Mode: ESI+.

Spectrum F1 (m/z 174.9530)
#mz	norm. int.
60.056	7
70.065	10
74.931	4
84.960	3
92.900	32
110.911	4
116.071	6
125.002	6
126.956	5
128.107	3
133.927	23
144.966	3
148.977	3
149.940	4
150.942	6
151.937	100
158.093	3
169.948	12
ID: Reads as inorganic or metal-containing ion. Estimated probability 0.80. Retention time: 0.4 min.

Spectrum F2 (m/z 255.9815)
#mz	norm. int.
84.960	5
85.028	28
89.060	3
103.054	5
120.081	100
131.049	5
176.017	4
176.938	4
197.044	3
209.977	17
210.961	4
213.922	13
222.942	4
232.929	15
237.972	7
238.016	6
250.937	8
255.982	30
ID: Precursor loses CH2O2 to 209.977. Formula: undetermined. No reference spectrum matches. Retention time: 0.5 min.

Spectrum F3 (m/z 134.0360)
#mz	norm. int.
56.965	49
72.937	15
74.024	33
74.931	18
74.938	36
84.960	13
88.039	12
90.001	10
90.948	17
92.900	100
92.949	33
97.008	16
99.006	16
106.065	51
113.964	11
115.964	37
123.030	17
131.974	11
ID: Formula: undetermined. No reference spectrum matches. Retention time: 0.7 min.

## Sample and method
Organism or sample type: Homo sapiens
Mass spectrometer: Q Exactive
Study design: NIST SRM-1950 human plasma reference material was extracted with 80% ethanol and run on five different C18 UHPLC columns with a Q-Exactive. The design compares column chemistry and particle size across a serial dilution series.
This injection: method: Kinetex 1.7 um C18; extract: 80% ethanol; dose: dilution factor 5; material: serum (NIST SRM 1950)
Project: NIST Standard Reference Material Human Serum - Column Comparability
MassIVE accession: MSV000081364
